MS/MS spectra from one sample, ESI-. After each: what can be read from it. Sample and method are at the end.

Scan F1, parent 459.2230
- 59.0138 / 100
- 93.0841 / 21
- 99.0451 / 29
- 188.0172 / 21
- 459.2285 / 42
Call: Ion formula probably C22H35O10-. The spectrum may be mixed. Retention time: 8.1 min. CE 30.
Fragment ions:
459.2285: C22H35O10- (precursor)
99.0451: C5H7O2-
59.0138: C2H3O2-

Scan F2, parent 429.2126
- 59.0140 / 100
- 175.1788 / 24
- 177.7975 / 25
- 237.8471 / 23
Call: Ion formula C21H33O9-; adduct and structure open. This scan alone may not settle the call. The spectrum may be mixed. Retention time: 8.1 min. CE 30.
Fragment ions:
59.0140: C2H3O2-

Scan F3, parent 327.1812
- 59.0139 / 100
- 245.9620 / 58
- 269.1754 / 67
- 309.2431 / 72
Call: Ion formula probably C17H27O6-. This scan alone may not settle the call. The spectrum may be mixed. Retention time: 8.1 min. CE 30.
Fragment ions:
269.1754: C15H25O4- loss of C2H2O2
59.0139: C2H3O2-

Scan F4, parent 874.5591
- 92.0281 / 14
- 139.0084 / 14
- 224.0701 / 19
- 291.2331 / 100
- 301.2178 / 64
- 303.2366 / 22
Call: Ion formula probably C49H81NO10P-. This scan alone may not settle the call. Retention time: 8.1 min. CE 30.
Fragment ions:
301.2178: C20H29O2-
291.2331: C19H31O2-
224.0701: C7H15NO5P-

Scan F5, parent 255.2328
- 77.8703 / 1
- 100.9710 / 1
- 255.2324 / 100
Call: Ion formula probably C16H31O2-. This scan alone may not settle the call. Retention time: 8.1 min. CE 30.

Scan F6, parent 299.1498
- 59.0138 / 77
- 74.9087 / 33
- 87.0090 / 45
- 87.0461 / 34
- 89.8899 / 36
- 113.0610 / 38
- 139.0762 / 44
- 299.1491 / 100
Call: Ion formula probably C15H23O6-. This scan alone may not settle the call. The spectrum may be mixed. Retention time: 8.1 min. CE 30.
Fragment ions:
299.1491: C15H23O6- (precursor)
139.0762: C8H11O2-
113.0610: C6H9O2-
87.0461: C4H7O2-
87.0090: C3H3O3-
59.0138: C2H3O2-

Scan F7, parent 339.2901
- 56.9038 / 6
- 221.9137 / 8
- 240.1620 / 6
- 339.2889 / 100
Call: Ion formula probably C21H39O3-. The spectrum may be mixed. Retention time: 8.1 min. CE 30.

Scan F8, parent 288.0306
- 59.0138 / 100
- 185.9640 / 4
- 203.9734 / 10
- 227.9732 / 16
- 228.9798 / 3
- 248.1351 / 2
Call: Formula candidates: C11H12Cl2N3O2- (76% of fragment height). The first would be C11H13Cl2N3O2 as [M-H]-. If C11H12Cl2N3O2-: assigned ions: 227.9732 C8H4Cl2N3O-, 203.9734 C6H4Cl2N3O-, 185.9640 C6H2Cl2N3-, 59.0138 C2H3O2-. The spectrum may be mixed. Retention time: 8.1 min. CE 30.

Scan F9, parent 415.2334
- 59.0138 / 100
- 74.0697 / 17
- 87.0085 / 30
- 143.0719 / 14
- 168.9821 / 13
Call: Ion formula probably C21H35O8-. The spectrum may be mixed. Retention time: 8.1 min. CE 30.
Fragment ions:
143.0719: C7H11O3-
87.0085: C3H3O3-
59.0138: C2H3O2-

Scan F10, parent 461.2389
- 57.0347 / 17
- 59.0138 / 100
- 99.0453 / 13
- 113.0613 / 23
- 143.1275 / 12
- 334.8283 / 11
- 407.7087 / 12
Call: Ion formula probably C22H37O10-. The spectrum may be mixed. Retention time: 8.1 min. CE 30.
Fragment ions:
113.0613: C6H9O2-
99.0453: C5H7O2-
59.0138: C2H3O2-
57.0347: C3H5O-

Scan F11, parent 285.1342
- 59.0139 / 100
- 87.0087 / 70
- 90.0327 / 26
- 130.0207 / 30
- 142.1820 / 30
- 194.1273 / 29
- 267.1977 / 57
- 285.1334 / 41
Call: Ion formula probably C14H21O6-. The spectrum may be mixed. Retention time: 8.1 min. CE 30.
Fragment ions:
285.1334: C14H21O6- (precursor)
87.0087: C3H3O3-
59.0139: C2H3O2-

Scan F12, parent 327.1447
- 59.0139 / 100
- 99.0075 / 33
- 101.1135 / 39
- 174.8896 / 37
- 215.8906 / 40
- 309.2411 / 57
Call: Ion formula probably C16H23O7-. This scan alone may not settle the call. The spectrum may be mixed. Retention time: 8.1 min. CE 30.

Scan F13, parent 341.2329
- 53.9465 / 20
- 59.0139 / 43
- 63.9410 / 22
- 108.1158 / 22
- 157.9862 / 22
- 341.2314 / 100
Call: Ion formula probably C19H33O5-. The spectrum may be mixed. Retention time: 8.1 min. CE 30.

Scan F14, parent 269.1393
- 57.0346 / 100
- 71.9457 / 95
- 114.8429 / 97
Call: Ion formula C14H21O5-; adduct and structure open. This scan alone may not settle the call. The spectrum may be mixed. Retention time: 8.1 min. CE 30.

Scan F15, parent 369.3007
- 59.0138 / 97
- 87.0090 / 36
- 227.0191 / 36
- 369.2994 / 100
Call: Ion C22H41O4-, likely [M-H]- of C22H42O4; structure open. The spectrum may be mixed. Retention time: 8.1 min. CE 30.
Fragment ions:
369.2994: C22H41O4- (precursor)
87.0090: C3H3O3-
59.0138: C2H3O2-

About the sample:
Acquired on: Thermo Orbitrap ID-X Tribrid
Run type: pooled QC
Method: negative mode lipidomics, C18
This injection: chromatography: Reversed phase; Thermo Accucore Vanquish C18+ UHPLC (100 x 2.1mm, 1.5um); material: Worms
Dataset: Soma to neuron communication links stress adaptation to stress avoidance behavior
